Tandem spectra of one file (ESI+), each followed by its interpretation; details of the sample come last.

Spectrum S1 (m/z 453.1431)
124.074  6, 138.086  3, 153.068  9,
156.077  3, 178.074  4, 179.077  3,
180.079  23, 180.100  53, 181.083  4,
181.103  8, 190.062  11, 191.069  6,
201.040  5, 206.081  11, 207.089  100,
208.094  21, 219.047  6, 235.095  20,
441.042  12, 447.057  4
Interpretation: Ion C22H22ClN6O3+, likely [M+H]+ of C22H21ClN6O3; structure open. Retention 248 s.
Peaks:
  m/z 124.074 C7H10NO+
  m/z 153.068 C12H9+
  m/z 180.079 C13H10N+
  m/z 190.062 C14H8N+
  m/z 207.089 C14H11N2+
  m/z 219.047 C9H7N4O3+
Candidates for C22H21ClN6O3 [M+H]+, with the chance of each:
  CC(O)CCc1nc(Cl)c(C(=O)O)n1Cc1ccc(-c2ccccc2-c2nn[nH]n2)cc1 (in silico): 9%
  CCCC(O)c1nc(Cl)c(C(=O)O)n1Cc1ccc(-c2ccccc2-c2nn[nH]n2)cc1 (in silico): 3%
  not listed: 88%

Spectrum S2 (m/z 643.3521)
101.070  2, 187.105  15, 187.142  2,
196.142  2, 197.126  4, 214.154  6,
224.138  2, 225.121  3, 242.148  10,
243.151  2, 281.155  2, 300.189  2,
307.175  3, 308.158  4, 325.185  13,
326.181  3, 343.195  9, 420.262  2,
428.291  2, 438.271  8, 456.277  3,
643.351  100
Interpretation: Low-mass fragments fit 101.070 C4H9N2O+. No confident formula. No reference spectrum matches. Retention 197 s.

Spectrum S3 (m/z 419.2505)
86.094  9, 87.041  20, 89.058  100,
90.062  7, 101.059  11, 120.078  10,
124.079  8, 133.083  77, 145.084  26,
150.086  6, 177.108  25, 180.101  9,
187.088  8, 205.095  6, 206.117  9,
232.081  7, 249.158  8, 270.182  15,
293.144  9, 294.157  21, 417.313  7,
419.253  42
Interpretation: Low-mass fragments fit 89.058 C4H9O2+, 86.094 C5H12N+. Possible markers: 89.058 (polyethylene glycol unit). No confident formula. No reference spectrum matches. Retention 216 s.

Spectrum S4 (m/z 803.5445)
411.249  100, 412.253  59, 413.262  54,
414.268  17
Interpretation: Ion formula probably C48H76NaO8+. This scan alone may not settle the call. Retention 338 s.
Candidates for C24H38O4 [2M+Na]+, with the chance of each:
  7alpha-hydroxy-3-oxo-5beta-cholan-24-oate, CC(CCC(=O)O)C1CCC2C3C(O)CC4CC(=O)CCC4(C)C3CCC12C: 24%
  Apocholic acid, CC(CCC(=O)O)C1CCC2=C3CCC4CC(O)CCC4(C)C3CC(O)C21C: 11%
  CC(CCC(=O)O)C1CCC2C3CC(=O)C4CC(O)CCC4(C)C3CCC12C: 9%
  3beta-Hydroxy-11-oxo-5beta-cholan-24-oic Acid, CC(CCC(=O)O)C1CCC2C3CCC4CC(O)CCC4(C)C3C(=O)CC12C: 4%
  not listed: 52%

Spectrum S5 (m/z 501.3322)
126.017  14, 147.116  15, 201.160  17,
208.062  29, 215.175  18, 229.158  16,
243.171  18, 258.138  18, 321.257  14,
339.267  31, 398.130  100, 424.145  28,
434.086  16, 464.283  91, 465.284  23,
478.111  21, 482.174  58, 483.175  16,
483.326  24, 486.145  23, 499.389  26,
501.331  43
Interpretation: Ion formula probably C29H45N2O5+. This scan alone may not settle the call. Some main peaks are unassigned, so the spectrum may be mixed. Retention 294 s.

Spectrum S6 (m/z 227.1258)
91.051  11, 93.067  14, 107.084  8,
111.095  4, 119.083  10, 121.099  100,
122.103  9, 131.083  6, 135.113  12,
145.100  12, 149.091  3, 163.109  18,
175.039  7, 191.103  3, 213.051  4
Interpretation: The ion is C12H19O4+. This scan alone may not settle the call. Retention 183 s.
Peaks:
  m/z 107.084 C8H11+ loss of C4H8O4
  m/z 121.099 C9H13+ loss of C3H6O4
  m/z 131.083 C10H11+ loss of C2H8O4
  m/z 145.100 C11H13+ loss of CH6O4
  m/z 163.109 C11H15O+ loss of CH2O2 + H2O
Candidates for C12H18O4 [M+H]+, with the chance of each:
  12-hydroxyjasmonic acid, O=C(O)CC1CCC(=O)C1CC=CCCO: 13%
  5-[4-(5-oxooxolan-2-yl)butyl]oxolan-2-one, O=C1CCC(CCCCC2CCC(=O)O2)O1: 12%
  not listed: 75%

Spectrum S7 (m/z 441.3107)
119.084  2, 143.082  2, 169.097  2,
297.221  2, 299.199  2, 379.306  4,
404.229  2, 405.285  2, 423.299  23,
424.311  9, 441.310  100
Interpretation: Ion formula probably C27H41N2O3+. Retention 331 s.
Peaks:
  m/z 119.084 C9H11+
  m/z 299.199 C20H27O2+ loss of C7H14N2O
  m/z 379.306 C26H39N2+ loss of CH2O3
  m/z 405.285 C27H37N2O+ loss of 2 H2O
  m/z 423.299 C27H39N2O2+ loss of H2O
  m/z 441.310 precursor

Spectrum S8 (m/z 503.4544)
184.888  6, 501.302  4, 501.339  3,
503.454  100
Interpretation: Ion formula probably C32H59N2O2+. Retention 591 s.

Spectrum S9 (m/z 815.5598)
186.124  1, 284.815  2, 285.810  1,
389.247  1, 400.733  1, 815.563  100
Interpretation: Ion formula probably C46H80NaO10+. Another ion of the same compound would help confirm this. Retention 563 s.

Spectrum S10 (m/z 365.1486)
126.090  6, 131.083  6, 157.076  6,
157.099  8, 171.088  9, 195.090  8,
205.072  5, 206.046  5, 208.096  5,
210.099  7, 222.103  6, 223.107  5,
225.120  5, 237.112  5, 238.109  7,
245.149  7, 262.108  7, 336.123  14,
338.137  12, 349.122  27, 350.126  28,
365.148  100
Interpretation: Ion C22H17N6+, likely [M+H]+ of C22H16N6; structure open. This scan alone may not settle the call. Retention 243 s.
Peaks:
  m/z 131.083 C10H11+
  m/z 171.088 C11H11N2+ loss of C11H6N4
  m/z 195.090 C13H11N2+ loss of C9H6N4
  m/z 210.099 C13H12N3+ loss of C9H5N3
  m/z 237.112 C14H13N4+ loss of C8H4N2
  m/z 262.108 C15H12N5+ loss of C7H5N
  m/z 336.123 C21H14N5+ loss of CH3N
  m/z 338.137 C21H16N5+ loss of HCN
  m/z 365.148 precursor
Candidates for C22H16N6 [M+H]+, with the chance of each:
  Cc1cc(C=CC#N)cc2c1Nc1nc(Nc3ccc(C#N)cc3)ncc1C2: 32%
  not listed: 68%

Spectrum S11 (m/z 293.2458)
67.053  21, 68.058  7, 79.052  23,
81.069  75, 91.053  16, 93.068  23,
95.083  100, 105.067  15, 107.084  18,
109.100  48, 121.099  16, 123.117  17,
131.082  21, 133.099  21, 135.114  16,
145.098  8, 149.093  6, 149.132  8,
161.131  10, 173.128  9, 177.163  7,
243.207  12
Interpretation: Tentatively the lipid FA 18:3 methyl ester (C19H32O2, [M+H]+). Retention 438 s.
Peaks:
  m/z 67.053 C5H7+
  m/z 79.052 C6H7+
  m/z 81.069 C6H9+
  m/z 91.053 C7H7+
  m/z 93.068 C7H9+
  m/z 95.083 C7H11+ loss of C12H22O2
  m/z 105.067 C8H9+ loss of C11H24O2
  m/z 107.084 C8H11+ loss of C11H22O2
  m/z 109.100 C8H13+ loss of C11H20O2
  m/z 121.099 C9H13+ loss of C10H20O2
  m/z 123.117 C9H15+ loss of C10H18O2
  m/z 133.099 C10H13+ loss of C9H20O2
  m/z 145.098 C11H13+ loss of C8H20O2
  m/z 149.093 C10H13O+ loss of C9H20O
  m/z 149.132 C11H17+ loss of C8H16O2
  m/z 161.131 C12H17+ loss of C7H16O2
  m/z 177.163 C13H21+ loss of C6H12O2
  m/z 243.207 C18H27+ loss of CH6O2

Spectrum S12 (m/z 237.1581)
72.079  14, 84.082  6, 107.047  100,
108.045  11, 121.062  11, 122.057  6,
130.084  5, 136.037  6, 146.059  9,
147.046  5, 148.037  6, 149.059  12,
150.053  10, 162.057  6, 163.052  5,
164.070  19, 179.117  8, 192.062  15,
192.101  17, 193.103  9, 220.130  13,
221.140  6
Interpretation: Ion formula probably C13H21N2O2+. Retention 40 s.
Peaks:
  m/z 72.079 C4H10N+ loss of C9H11NO2
  m/z 107.047 C7H7O+ loss of C6H14N2O
  m/z 122.057 C7H8NO+ loss of C6H13NO
  m/z 130.084 C6H12NO2+ loss of C7H9N
  m/z 136.037 C7H6NO2+ loss of C6H15N
  m/z 149.059 C9H9O2+ loss of C4H12N2
  m/z 150.053 C8H8NO2+ loss of C5H13N
  m/z 164.070 C9H10NO2+ loss of C4H11N
  m/z 179.117 C10H15N2O+ loss of C3H6O
  m/z 192.101 C11H14NO2+ loss of C2H7N
  m/z 220.130 C13H18NO2+ loss of NH3
Candidates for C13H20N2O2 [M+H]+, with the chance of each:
  N-(4-aminobutyl)-3-(4-hydroxyphenyl)propanimidic acid, NCCCCNC(=O)CCc1ccc(O)cc1: 10%
  CCC(c1cccc(O)c1)C(C)CN(C)N=O: 5%
  not listed: 85%

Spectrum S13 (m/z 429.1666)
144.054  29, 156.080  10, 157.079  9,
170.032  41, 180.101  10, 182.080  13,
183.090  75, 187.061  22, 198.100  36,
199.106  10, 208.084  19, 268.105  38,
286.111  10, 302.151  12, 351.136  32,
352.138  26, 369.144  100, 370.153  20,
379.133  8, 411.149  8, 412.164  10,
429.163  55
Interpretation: Reads as calcium adduct ion (CaC18H31NO8+). Retention 249 s.

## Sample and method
Organism: Homo sapiens
MS platform: maXis
Preparation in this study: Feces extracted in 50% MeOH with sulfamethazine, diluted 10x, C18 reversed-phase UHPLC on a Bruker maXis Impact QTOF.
Sample: method: C18 RP-UHPLC, Bruker maXis Impact; material: feces; clinical group: HIV infection with opioid and methamphetamine addiction; treatment: no buffer; extract: 50% methanol
Dataset: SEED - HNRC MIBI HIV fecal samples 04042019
